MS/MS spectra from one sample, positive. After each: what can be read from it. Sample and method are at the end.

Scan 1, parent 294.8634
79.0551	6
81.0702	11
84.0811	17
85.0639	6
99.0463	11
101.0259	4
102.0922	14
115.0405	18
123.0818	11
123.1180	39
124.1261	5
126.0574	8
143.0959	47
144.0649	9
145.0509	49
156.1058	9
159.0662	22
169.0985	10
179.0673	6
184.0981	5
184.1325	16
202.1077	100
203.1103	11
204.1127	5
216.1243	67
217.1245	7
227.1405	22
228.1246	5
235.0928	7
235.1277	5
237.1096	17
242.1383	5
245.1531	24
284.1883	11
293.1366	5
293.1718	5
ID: Small ions: 84.0811 C5H10N+, 81.0702 C6H9+, 79.0551 C6H7+. Commonly read as 84.0811 (lysine or pipecolate immonium), though other structures fit. Retention 2.7 min.

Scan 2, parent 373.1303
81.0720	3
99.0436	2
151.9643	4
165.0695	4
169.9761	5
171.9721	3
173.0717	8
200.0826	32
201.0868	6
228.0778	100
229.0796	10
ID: [M+H]+ of C21H16N4O3; best candidate, uncertain: Alantrypinone, CC12NC(=O)C(CC13C(=O)Nc1ccccc13)n1c2nc2ccccc2c1=O. Likely class: Pyridopyrimidines. Retention 3.2 min.
Possible structures for C21H16N4O3 [M+H]+ (probability): 0.58 Alantrypinone, CC12NC(=O)C(CC13C(=O)Nc1ccccc13)n1c2nc2ccccc2c1=O | 0.42 not listed
Peak formulas, by exact mass: 173.0717 = C10H9N2O+ | 200.0826 = C11H10N3O+ | 228.0778 = C12H10N3O2+

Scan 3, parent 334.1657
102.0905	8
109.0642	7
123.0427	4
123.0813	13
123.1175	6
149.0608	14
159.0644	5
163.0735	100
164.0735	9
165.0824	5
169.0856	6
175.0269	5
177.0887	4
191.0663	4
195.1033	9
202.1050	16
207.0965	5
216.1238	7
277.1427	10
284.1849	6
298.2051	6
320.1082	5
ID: Ion formula probably C18H24NO5+. Much of the strong signal is not assigned to this ion. Retention 3.0 min.

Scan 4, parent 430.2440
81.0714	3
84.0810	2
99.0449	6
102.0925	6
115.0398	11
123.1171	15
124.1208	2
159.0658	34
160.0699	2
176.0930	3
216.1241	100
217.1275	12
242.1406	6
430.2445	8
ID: [M+H]+ of C21H35NO8, probably COC(=O)CCC(=O)OCCN1C(C)(C)CC(OC(=O)CCC(=O)OC)CC1(C)C. Likely class: Carboxylic acids and derivatives. Retention 2.9 min.
Possible structures for C21H35NO8 [M+H]+ (probability): 0.78 COC(=O)CCC(=O)OCCN1C(C)(C)CC(OC(=O)CCC(=O)OC)CC1(C)C | 0.22 not listed
Peak formulas, by exact mass: 99.0449 = C5H7O2+ | 102.0925 = C5H12NO+ | 115.0398 = C5H7O3+ | 123.1171 = C9H15+ | 159.0658 = C7H11O4+ | 216.1241 = C10H18NO4+ | 242.1406 = C12H20NO4+ | 430.2445 = C21H36NO8+ precursor

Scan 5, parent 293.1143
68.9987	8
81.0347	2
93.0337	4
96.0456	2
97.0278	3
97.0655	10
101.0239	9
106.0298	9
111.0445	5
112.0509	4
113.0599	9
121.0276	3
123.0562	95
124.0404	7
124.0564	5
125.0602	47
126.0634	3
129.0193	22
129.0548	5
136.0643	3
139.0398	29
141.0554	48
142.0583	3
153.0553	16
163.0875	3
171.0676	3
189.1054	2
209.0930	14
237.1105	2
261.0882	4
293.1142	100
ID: Ion formula probably C14H17N2O5+. Retention 0.4 min.
Peak formulas, by exact mass: 93.0337 = C6H5O+ | 97.0655 = C6H9O+ | 101.0239 = C4H5O3+ | 106.0298 = C6H4NO+ | 111.0445 = C6H7O2+ | 113.0599 = C6H9O2+ | 123.0562 = C6H7N2O+ | 124.0404 = C6H6NO2+ | 125.0602 = C7H9O2+ | 129.0193 = C5H5O4+ | 129.0548 = C6H9O3+ | 139.0398 = C7H7O3+ | 141.0554 = C7H9O3+ | 153.0553 = C8H9O3+ | 261.0882 = C13H13N2O4+ (loss of CH4O) | 293.1142 = C14H17N2O5+ precursor

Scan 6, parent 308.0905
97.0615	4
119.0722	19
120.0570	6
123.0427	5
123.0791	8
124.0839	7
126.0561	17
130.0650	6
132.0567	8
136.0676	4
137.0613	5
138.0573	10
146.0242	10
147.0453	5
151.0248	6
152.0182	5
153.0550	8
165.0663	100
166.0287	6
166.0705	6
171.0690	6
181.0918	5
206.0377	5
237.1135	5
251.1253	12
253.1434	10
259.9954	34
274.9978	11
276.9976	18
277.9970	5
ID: Ion formula probably C16H15NNaO4+. A better scan would help confirm this. Retention 3.1 min.

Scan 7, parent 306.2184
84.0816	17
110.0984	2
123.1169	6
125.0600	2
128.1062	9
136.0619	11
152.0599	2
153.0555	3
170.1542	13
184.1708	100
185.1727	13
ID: Small ions: 123.1169 C9H15+, 84.0816 C5H10N+. Commonly read as 84.0816 (lysine or pipecolate immonium), though other structures fit. Tentative formulas, best first: C17H28N3O2+, score 0.34. Retention 0.2 min.

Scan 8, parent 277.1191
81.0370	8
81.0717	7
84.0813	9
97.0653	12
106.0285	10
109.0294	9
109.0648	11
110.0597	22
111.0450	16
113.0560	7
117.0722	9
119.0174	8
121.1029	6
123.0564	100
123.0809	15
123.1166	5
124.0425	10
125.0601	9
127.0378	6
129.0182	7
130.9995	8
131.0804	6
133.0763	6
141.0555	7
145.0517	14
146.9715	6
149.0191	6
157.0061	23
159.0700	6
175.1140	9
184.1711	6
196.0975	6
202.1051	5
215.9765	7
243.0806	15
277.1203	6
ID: Ion formula probably C14H17N2O4+. Retention 0.2 min.
Peak formulas, by exact mass: 84.0813 = C5H10N+ | 97.0653 = C6H9O+ | 106.0285 = C6H4NO+ | 109.0294 = C6H5O2+ | 109.0648 = C7H9O+ | 110.0597 = C6H8NO+ | 111.0450 = C6H7O2+ | 121.1029 = C9H13+ | 123.0564 = C6H7N2O+ | 123.0809 = C8H11O+ | 125.0601 = C7H9O2+ | 129.0182 = C5H5O4+ | 133.0763 = C8H9N2+ | 141.0555 = C7H9O3+ | 196.0975 = C10H14NO3+ (loss of C4H3NO) | 277.1203 = C14H17N2O4+ precursor

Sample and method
Acquired on: impact HD
Preparation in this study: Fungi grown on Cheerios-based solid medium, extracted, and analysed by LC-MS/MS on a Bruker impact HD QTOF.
Material: fungal culture extract
Run type: medium control
Medium: Cheerios-based medium
Dataset: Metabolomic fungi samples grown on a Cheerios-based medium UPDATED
Tags: Metabolomic, fungi, Microbes, Cheerios
Repository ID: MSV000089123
